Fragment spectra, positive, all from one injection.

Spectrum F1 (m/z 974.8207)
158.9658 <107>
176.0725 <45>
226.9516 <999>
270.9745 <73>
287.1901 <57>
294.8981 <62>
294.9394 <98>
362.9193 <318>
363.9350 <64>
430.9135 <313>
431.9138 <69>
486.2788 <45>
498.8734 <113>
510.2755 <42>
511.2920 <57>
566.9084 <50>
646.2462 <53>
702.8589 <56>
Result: Likely salt cluster ion: C14H14O28Na15+. tR 660 s.

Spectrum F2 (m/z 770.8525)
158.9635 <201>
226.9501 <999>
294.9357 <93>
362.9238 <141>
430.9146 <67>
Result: Likely salt cluster ion: C11H7O18F6Na10+. A better scan would help confirm this. tR 661 s.

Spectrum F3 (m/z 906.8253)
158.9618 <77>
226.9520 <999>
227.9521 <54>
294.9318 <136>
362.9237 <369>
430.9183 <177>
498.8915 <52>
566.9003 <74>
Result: Likely salt cluster ion: C13H13O26Na14+. A better scan would help confirm this. tR 661 s.

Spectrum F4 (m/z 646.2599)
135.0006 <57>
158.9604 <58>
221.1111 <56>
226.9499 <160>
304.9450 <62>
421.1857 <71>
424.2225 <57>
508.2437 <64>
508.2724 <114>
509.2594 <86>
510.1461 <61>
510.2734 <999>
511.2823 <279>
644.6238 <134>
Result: Unknown. tR 666 s.

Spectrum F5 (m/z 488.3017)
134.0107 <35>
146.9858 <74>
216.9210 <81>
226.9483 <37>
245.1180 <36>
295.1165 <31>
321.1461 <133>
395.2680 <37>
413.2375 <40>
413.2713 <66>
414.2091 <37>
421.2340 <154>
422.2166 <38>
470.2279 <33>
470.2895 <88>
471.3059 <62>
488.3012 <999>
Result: Precursor loses H2O to 470.2895, C2H5NO2 to 413.2713. tR 668 s.

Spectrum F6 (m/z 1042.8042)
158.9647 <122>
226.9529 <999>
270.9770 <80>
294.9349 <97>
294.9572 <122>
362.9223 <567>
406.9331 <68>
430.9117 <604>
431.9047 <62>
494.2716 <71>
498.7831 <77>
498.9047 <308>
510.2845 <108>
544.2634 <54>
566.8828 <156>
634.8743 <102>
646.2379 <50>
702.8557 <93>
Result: Likely salt cluster ion: C15H13O28F3Na15+. tR 678 s.

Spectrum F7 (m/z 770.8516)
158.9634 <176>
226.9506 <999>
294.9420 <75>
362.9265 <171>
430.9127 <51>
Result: Likely salt cluster ion: C11H7O18F6Na10+. A better scan would help confirm this. tR 682 s.

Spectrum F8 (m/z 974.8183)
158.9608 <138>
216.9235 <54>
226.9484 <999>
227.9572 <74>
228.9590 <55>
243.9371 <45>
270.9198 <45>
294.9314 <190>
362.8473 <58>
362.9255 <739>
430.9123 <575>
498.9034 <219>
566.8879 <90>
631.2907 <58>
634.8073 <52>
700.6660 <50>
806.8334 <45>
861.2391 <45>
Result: Likely salt cluster ion: C14H14O28Na15+. tR 691 s.

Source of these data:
Source given for the study: animalia
Acquired on: maXis
Preparation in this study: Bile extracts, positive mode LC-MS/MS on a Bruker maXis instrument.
Material: bile
Method: positive mode LC-MS/MS, maXis
Data set: Bile Extracts from over 1600 animals Positive mode
